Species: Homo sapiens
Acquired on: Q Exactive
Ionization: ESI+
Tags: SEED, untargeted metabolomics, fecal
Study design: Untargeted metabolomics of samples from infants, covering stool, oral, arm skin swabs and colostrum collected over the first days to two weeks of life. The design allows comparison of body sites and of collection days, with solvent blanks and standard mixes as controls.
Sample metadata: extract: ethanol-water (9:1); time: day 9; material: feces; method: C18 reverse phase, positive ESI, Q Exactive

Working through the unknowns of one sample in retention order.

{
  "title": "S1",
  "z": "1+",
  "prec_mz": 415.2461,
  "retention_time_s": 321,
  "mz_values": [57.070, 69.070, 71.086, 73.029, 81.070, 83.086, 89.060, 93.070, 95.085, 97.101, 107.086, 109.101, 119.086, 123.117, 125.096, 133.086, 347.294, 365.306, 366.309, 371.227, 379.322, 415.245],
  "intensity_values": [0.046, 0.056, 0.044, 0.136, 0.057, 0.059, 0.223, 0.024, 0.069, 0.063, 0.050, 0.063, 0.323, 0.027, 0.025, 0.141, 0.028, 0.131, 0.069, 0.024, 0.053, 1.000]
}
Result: Candidate ion formulas, none certain: C25H35O5+ (78% of fragment height). By mass alone: 123.117 C9H15+, 119.086 C9H11+, 109.101 C8H13+, 107.086 C8H11+, 97.101 C7H13+, 95.085 C7H11+, 93.070 C7H9+, 89.060 C4H9O2+, 83.086 C6H11+, 81.070 C6H9+, 73.029 C3H5O2+, 71.086 C5H11+, 69.070 C5H9+, 57.070 C4H9+.

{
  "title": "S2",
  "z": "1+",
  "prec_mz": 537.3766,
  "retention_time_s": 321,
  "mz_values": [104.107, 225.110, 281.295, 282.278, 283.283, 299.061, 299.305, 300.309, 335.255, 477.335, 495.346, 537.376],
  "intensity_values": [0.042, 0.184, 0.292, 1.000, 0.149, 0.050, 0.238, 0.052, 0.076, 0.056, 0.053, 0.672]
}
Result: The ion is C29H54NaO7+. A better scan would help confirm this. Much of the strong signal is not assigned to this ion.

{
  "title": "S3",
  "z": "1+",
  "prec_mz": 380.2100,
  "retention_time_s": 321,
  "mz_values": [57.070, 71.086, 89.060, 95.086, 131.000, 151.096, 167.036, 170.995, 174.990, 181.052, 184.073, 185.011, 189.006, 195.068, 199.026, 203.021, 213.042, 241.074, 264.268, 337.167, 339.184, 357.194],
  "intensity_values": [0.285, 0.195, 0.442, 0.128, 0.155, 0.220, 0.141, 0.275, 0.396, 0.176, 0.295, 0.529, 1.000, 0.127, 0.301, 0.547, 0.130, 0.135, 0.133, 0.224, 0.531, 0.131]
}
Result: Likely metal adduct ion. A better scan would help confirm this.

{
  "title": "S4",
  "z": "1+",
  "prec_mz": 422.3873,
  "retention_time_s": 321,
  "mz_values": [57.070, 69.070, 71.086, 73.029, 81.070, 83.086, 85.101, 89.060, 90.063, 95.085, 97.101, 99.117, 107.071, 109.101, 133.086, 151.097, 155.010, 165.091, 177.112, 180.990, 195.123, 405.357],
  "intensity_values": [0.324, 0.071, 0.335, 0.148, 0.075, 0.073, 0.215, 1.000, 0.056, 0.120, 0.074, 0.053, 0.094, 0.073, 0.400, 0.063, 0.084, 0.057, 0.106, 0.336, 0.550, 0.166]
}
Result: By mass alone: 109.101 C8H13+, 107.071 C4H11O3+, 99.117 C7H15+, 97.101 C7H13+, 95.085 C7H11+, 89.060 C4H9O2+, 85.101 C6H13+, 83.086 C6H11+, 81.070 C6H9+, 73.029 C3H5O2+, 71.086 C5H11+, 69.070 C5H9+, 57.070 C4H9+.

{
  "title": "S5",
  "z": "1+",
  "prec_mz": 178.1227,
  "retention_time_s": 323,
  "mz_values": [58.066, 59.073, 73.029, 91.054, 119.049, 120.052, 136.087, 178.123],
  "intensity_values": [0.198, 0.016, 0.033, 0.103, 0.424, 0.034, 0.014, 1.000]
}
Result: The ion is C11H16NO+. A better scan would help confirm this.
Fragment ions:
58.066 = C3H8N+
91.054 = C7H7+ loss of C4H9NO
119.049 = C8H7O+ loss of C3H9N
178.123 = C11H16NO+ precursor
Possible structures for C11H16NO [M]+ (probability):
0.07 (2-formylphenyl)methyl-trimethylazanium, C[N+](C)(C)Cc1ccccc1C=O
0.04 (3-formylphenyl)methyl-trimethylazanium, C[N+](C)(C)Cc1cccc(C=O)c1
0.89 something else

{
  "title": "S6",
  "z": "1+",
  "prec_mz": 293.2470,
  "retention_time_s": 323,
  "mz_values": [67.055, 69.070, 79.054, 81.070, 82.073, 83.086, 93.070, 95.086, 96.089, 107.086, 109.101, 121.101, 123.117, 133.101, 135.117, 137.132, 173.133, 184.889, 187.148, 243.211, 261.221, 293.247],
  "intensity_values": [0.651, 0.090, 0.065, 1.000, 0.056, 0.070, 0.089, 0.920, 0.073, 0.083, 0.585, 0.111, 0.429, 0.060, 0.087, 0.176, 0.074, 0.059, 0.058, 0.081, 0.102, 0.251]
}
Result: Tentatively the lipid FA 18:3 methyl ester (C19H32O2, [M+H]+).
Fragment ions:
67.055 = C5H7+
69.070 = C5H9+
79.054 = C6H7+
81.070 = C6H9+
83.086 = C6H11+
93.070 = C7H9+
95.086 = C7H11+
107.086 = C8H11+
109.101 = C8H13+
121.101 = C9H13+
123.117 = C9H15+
133.101 = C10H13+
135.117 = C10H15+
137.132 = C10H17+
243.211 = C18H27+ loss of CH6O2
261.221 = C18H29O+ loss of CH4O
293.247 = C19H33O2+ precursor

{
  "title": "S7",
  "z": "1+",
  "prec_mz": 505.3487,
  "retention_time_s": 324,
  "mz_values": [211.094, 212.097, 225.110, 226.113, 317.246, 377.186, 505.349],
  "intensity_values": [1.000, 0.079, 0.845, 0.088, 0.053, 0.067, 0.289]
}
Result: Best ion formula, uncertain: C28H50NaO6+. Another ion of the same compound would help confirm this.
Fragment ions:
211.094 = C9H16NaO4+
225.110 = C10H18NaO4+
505.349 = C28H50NaO6+ precursor

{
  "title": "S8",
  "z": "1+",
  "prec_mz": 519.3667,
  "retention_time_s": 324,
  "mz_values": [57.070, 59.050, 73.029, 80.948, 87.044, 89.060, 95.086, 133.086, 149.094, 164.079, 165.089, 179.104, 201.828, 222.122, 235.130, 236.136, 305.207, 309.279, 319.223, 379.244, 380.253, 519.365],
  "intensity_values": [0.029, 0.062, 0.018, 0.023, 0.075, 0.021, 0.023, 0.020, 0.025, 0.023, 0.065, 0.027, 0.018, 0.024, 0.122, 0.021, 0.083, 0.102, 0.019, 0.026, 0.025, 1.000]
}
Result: By mass alone: 95.086 C7H11+, 89.060 C4H9O2+, 87.044 C4H7O2+, 73.029 C3H5O2+, 59.050 C3H7O+, 57.070 C4H9+.

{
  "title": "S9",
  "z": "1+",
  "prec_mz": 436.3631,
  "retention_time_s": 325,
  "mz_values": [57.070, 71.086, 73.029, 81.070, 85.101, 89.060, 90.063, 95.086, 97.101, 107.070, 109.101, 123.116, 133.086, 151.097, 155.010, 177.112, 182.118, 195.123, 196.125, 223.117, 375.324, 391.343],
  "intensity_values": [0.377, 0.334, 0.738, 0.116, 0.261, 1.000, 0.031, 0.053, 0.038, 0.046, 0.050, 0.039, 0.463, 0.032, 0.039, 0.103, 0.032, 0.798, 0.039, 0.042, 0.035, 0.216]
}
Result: C23H50NO6+; most likely C23H46O6 as [M+NH4]+. No structure assigned.
Fragment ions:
57.070 = C4H9+
71.086 = C5H11+
73.029 = C3H5O2+
81.070 = C6H9+
85.101 = C6H13+
95.086 = C7H11+
107.070 = C4H11O3+
109.101 = C8H13+
195.123 = C8H19O5+
223.117 = C9H19O6+
391.343 = C22H47O5+ loss of CH3NO
Possible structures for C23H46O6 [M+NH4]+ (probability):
0.21 CCCCCCCCCCCCCCOCCOCCOCCOCCOC=O (in silico)
0.79 something else

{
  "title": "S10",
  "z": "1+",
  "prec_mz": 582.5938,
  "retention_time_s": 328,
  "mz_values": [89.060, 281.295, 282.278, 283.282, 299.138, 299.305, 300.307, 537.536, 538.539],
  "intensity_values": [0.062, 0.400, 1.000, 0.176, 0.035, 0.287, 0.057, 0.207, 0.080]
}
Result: Best ion formula, uncertain: C36H76N3O2+.
Fragment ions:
281.295 = C18H37N2+
282.278 = C18H36NO+
299.305 = C18H39N2O+
537.536 = C34H69N2O2+ loss of C2H7N
Possible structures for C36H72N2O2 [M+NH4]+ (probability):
0.16 N-[2-(hexadecanoylamino)ethyl]octadecanamide, CCCCCCCCCCCCCCCCCC(=O)NCCNC(=O)CCCCCCCCCCCCCCC
0.84 something else

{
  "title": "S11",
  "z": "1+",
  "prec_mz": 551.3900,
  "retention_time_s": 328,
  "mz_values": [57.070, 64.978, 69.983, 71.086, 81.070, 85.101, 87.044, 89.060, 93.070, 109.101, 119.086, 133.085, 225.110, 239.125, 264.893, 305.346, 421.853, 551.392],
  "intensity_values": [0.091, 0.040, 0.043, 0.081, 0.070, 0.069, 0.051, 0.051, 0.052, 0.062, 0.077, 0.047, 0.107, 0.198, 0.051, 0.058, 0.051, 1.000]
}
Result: By mass alone: 119.086 C9H11+, 109.101 C8H13+, 93.070 C7H9+, 89.060 C4H9O2+, 87.044 C4H7O2+, 85.101 C6H13+, 81.070 C6H9+, 71.086 C5H11+, 57.070 C4H9+.

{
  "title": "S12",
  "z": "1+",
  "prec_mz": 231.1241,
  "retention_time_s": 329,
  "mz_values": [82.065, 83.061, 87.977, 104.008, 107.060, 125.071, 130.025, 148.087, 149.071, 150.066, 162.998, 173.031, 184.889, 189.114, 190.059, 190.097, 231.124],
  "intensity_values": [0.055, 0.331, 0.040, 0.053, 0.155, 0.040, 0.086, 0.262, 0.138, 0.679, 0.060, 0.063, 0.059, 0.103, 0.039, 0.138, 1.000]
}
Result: C12H15N4O+; most likely C12H14N4O as [M+H]+. No structure assigned. A better scan would help confirm this.
Fragment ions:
82.065 = C5H8N+
83.061 = C4H7N2+
107.060 = C6H7N2+
125.071 = C6H9N2O+
148.087 = C8H10N3+ loss of C4H5NO
149.071 = C8H9N2O+ loss of C4H6N2
150.066 = C7H8N3O+ loss of C5H7N
189.114 = C10H13N4+ loss of C2H2O
190.097 = C10H12N3O+ loss of C2H3N
231.124 = C12H15N4O+ precursor

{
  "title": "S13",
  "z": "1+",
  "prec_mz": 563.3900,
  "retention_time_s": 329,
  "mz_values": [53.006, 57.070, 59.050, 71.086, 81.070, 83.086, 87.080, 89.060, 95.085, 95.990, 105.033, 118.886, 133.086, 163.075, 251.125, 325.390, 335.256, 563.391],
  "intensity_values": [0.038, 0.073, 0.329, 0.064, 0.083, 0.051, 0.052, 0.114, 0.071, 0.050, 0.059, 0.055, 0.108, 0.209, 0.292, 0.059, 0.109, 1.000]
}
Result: Candidate ion formulas, none certain: C28H55N2O9+ (83% of fragment height). By mass alone: 95.085 C7H11+, 89.060 C4H9O2+, 83.086 C6H11+, 81.070 C6H9+, 71.086 C5H11+, 59.050 C3H7O+, 57.070 C4H9+.

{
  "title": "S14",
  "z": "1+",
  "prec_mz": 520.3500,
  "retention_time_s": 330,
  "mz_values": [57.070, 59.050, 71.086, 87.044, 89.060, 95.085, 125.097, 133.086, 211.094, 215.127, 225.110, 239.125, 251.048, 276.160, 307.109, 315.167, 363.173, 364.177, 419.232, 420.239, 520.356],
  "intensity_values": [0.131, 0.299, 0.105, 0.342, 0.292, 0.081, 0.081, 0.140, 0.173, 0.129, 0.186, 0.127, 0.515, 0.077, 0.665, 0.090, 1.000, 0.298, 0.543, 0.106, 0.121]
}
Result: By mass alone: 125.097 C8H13O+, 95.085 C7H11+, 89.060 C4H9O2+, 87.044 C4H7O2+, 71.086 C5H11+, 59.050 C3H7O+, 57.070 C4H9+.

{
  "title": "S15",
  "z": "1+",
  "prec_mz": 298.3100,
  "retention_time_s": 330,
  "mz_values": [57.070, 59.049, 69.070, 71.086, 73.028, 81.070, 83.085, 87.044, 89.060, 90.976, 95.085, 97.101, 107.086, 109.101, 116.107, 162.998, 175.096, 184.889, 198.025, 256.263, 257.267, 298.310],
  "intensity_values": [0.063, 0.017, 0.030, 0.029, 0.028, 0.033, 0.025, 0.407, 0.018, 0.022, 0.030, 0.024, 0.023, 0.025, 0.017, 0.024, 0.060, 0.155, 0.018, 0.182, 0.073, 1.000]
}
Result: Best ion formula, uncertain: C19H40NO+.

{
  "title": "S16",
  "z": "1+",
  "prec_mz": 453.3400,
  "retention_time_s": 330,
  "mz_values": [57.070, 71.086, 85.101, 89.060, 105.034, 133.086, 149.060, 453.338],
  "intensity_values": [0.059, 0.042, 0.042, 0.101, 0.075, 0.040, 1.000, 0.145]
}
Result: Best ion formula, uncertain: C27H49O3S+.
Fragment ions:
57.070 = C4H9+
71.086 = C5H11+
85.101 = C6H13+
105.034 = C7H5O+
149.060 = C9H9O2+
453.338 = C27H49O3S+ precursor

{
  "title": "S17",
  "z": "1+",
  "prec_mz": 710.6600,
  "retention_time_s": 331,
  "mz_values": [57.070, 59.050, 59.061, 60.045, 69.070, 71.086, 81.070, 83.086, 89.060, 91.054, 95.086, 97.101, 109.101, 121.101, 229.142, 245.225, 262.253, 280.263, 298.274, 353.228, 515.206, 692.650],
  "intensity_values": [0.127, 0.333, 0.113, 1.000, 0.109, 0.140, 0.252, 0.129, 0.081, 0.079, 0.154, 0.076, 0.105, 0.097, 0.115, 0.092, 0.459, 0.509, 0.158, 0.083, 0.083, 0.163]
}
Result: Losses from the precursor: H2O to 692.650. By mass alone: 121.101 C9H13+, 109.101 C8H13+, 97.101 C7H13+, 95.086 C7H11+, 91.054 C7H7+, 89.060 C4H9O2+, 83.086 C6H11+, 81.070 C6H9+, 71.086 C5H11+, 69.070 C5H9+, 60.045 C2H6NO+, 59.061 C2H7N2+, 59.050 C3H7O+, 57.070 C4H9+.

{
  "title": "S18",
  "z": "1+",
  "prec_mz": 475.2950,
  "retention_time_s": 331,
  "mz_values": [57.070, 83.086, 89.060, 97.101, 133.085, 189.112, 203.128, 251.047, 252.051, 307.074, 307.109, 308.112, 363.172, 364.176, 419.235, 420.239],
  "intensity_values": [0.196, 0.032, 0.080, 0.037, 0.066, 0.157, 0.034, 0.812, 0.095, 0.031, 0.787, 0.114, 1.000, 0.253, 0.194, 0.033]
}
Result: C28H44O4P+; most likely C28H43O4P as [M+H]+. No structure assigned.
Fragment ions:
57.070 = C4H9+
251.047 = C12H12O4P+
307.109 = C16H20O4P+
363.172 = C20H28O4P+
419.235 = C24H36O4P+ loss of C4H8
Possible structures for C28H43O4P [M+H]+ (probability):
0.30 bis(2,4-ditert-butylphenyl) hydrogen phosphate, CC(C)(C)c1ccc(OP(=O)(O)Oc2ccc(C(C)(C)C)cc2C(C)(C)C)c(C(C)(C)C)c1
0.07 bis(2,6-ditert-butylphenyl) hydrogen phosphate, CC(C)(C)c1cccc(C(C)(C)C)c1OP(=O)(O)Oc1c(C(C)(C)C)cccc1C(C)(C)C
0.04 CC(C)(C)CC(C)(C)c1ccc(OP(=O)(O)Oc2ccc(C(C)(C)CC(C)(C)C)cc2)cc1
0.03 bis(3,5-ditert-butylphenyl) hydrogen phosphate, CC(C)(C)c1cc(OP(=O)(O)Oc2cc(C(C)(C)C)cc(C(C)(C)C)c2)cc(C(C)(C)C)c1
0.56 something else

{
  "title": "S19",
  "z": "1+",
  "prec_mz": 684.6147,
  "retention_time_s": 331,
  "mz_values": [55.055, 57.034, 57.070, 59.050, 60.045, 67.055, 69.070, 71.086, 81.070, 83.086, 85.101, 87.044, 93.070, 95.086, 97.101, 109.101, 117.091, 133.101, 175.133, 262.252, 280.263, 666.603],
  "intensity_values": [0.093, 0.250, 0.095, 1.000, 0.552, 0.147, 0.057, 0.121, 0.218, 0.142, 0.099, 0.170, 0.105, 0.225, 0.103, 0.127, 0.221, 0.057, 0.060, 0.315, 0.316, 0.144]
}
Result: Best ion formula, uncertain: C41H82NO6+.
Fragment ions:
55.055 = C4H7+
57.034 = C3H5O+
57.070 = C4H9+
59.050 = C3H7O+
60.045 = C2H6NO+
67.055 = C5H7+
69.070 = C5H9+
71.086 = C5H11+
81.070 = C6H9+
83.086 = C6H11+
85.101 = C6H13+
87.044 = C4H7O2+
93.070 = C7H9+
95.086 = C7H11+
97.101 = C7H13+
109.101 = C8H13+
117.091 = C6H13O2+
133.101 = C10H13+
175.133 = C9H19O3+
262.252 = C18H32N+
280.263 = C18H34NO+
666.603 = C41H80NO5+ loss of H2O

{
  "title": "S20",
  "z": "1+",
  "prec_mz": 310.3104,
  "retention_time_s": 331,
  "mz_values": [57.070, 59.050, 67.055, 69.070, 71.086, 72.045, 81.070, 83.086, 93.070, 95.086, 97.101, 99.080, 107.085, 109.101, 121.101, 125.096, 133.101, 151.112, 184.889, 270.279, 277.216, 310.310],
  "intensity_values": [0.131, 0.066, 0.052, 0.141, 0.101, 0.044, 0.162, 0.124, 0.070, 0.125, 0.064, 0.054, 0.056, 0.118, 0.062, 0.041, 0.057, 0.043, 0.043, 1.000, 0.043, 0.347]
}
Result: C20H40NO+; most likely C20H39NO as [M+H]+. No structure assigned.
Fragment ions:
57.070 = C4H9+
59.050 = C3H7O+
67.055 = C5H7+
69.070 = C5H9+
71.086 = C5H11+
72.045 = C3H6NO+
81.070 = C6H9+
83.086 = C6H11+
93.070 = C7H9+
95.086 = C7H11+
97.101 = C7H13+
99.080 = C6H11O+
107.085 = C8H11+
109.101 = C8H13+
121.101 = C9H13+
125.096 = C8H13O+
133.101 = C10H13+
151.112 = C10H15O+
270.279 = C17H36NO+ loss of C3H4
310.310 = C20H40NO+ precursor

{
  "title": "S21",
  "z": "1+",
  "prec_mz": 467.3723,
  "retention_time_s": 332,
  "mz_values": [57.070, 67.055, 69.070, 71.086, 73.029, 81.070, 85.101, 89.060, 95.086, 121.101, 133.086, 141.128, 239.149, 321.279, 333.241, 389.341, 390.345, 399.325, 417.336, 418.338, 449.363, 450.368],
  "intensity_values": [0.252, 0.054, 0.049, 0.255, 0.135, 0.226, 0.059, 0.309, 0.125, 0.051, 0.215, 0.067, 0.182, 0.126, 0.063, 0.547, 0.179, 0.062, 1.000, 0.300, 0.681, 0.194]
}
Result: Best ion formula, uncertain: C28H51O5+.
Fragment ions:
57.070 = C4H9+
67.055 = C5H7+
69.070 = C5H9+
71.086 = C5H11+
73.029 = C3H5O2+
81.070 = C6H9+
85.101 = C6H13+
95.086 = C7H11+
121.101 = C9H13+
141.128 = C9H17O+
321.279 = C21H37O2+
389.341 = C26H45O2+ loss of C2H6O3
399.325 = C27H43O2+ loss of CH8O3
417.336 = C27H45O3+ loss of CH6O2
449.363 = C28H49O4+ loss of H2O

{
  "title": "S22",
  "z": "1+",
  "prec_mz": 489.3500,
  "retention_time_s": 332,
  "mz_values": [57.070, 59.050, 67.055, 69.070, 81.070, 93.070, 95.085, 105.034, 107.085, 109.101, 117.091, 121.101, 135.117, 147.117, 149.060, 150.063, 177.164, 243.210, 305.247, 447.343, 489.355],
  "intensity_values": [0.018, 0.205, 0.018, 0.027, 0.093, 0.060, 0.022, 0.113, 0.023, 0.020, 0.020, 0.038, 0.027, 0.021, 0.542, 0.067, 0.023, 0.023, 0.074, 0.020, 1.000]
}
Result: By mass alone: 135.117 C10H15+, 121.101 C9H13+, 93.070 C7H9+, 81.070 C6H9+, 69.070 C5H9+, 59.050 C3H7O+.
